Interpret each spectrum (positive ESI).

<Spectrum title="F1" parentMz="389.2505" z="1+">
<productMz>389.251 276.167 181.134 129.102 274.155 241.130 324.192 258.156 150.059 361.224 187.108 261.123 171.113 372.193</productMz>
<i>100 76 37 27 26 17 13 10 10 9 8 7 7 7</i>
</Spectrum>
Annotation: Tentative composition C16H33N6O5+. This scan alone may not settle the call. tR 90 s.

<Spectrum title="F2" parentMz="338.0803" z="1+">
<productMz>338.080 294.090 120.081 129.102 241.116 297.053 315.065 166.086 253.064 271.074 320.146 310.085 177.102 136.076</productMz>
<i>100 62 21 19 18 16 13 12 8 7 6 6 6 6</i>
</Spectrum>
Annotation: Candidate ion formulas, none certain: C14H16N3O5S+ 0.38. Precursor loses CO to 310.085, CO2 to 294.090. Small ions: 136.076 C8H10NO+, 120.081 C8H10N+. Often a marker: 120.081 (phenylalanine immonium); isomers are possible. tR 92 s.

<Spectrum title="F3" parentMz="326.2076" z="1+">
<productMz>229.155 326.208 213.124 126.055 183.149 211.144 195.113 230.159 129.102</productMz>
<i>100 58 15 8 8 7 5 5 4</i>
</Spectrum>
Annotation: Tentatively Pro-Pro-Ile, CCC(C)C(NC(=O)C1CCCN1C(=O)C1CCCN1)C(=O)O or a related isomer (C16H27N3O4, [M+H]+). Likely class: Polypeptides. tR 91 s.
Ranked candidates for C16H27N3O4 [M+H]+: 0.20 Pro-Ile-Pro, CCC(C)C(NC(=O)C1CCCN1)C(=O)N1CCCC1C(=O)O; 0.11 Pro-Pro-Ile, CCC(C)C(NC(=O)C1CCCN1C(=O)C1CCCN1)C(=O)O; 0.08 Pro-Leu-Pro, CC(C)CC(NC(=O)C1CCCN1)C(=O)N1CCCC1C(=O)O; 0.05 Pro-Pro-Leu, CC(C)CC(NC(=O)C1CCCN1C(=O)C1CCCN1)C(=O)O; 0.56 not listed

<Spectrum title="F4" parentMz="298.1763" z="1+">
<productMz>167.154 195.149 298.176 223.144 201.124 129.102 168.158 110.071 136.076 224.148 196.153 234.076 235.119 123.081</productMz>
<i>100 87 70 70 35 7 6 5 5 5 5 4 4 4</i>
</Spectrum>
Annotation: Tentative composition C14H24N3O4+. tR 92 s.

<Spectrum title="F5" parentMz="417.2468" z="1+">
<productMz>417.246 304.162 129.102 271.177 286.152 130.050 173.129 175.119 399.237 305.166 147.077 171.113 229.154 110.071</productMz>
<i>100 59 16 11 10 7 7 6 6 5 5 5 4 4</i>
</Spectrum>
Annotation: Tentative composition C17H33N6O6+. tR 86 s.

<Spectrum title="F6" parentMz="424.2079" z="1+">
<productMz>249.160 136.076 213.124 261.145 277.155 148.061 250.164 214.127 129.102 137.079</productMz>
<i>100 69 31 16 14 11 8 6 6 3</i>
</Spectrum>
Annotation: Peaks explained: 249.160 C14H21N2O2+, 213.124 C10H17N2O3+, 136.076 C8H10NO+. Tentatively Leu-Tyr-Glu, CC(C)CC(N)C(=O)NC(Cc1ccc(O)cc1)C(=O)NC(CCC(=O)O)C(=O)O or a related isomer (C20H29N3O7, [M+H]+). tR 86 s.
Ranked candidates for C20H29N3O7 [M+H]+: 0.10 Tyr-Leu-Glu, CC(C)CC(NC(=O)C(N)Cc1ccc(O)cc1)C(=O)NC(CCC(=O)O)C(=O)O; 0.04 Leu-Tyr-Glu, CC(C)CC(N)C(=O)NC(Cc1ccc(O)cc1)C(=O)NC(CCC(=O)O)C(=O)O; 0.86 not listed

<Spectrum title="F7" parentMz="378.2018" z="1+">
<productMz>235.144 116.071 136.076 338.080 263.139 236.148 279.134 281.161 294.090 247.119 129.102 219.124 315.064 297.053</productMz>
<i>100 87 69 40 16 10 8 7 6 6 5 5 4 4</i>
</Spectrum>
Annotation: Assigned ions: 235.144 C13H19N2O2+, 116.071 C5H10NO2+. Tentatively Tyr-Val-Pro, CC(C)C(NC(=O)C(N)Cc1ccc(O)cc1)C(=O)N1CCCC1C(=O)O or a related isomer (C19H27N3O5, [M+H]+). Likely class: Carboxylic acids and derivatives. tR 89 s.
Ranked candidates for C19H27N3O5 [M+H]+: 0.68 Tyr-Val-Pro, CC(C)C(NC(=O)C(N)Cc1ccc(O)cc1)C(=O)N1CCCC1C(=O)O; 0.12 Val-Tyr-Pro, CC(C)C(N)C(=O)NC(Cc1ccc(O)cc1)C(=O)N1CCCC1C(=O)O; 0.20 not listed

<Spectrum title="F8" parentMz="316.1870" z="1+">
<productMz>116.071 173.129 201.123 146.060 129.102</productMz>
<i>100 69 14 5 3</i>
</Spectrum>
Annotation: Main product ions: 173.129 C8H17N2O2+, 116.071 C5H10NO2+. Tentatively Leu-Ser-Pro, CC(C)CC(N)C(=O)NC(CO)C(=O)N1CCCC1C(=O)O or a related isomer (C14H25N3O5, [M+H]+). tR 90 s.

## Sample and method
Sample origin: Paenibacillus sp. OV031
Instrument: Q Exactive
Material: culture supernatant
Method: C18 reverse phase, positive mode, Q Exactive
Extract: methanol-water (1:1)
Medium: R2A
Strain: Paenibacillus sp. OV031
Title: Populus trees 153 microbial isolates
Keywords: Populus tree, Plant-microbiome
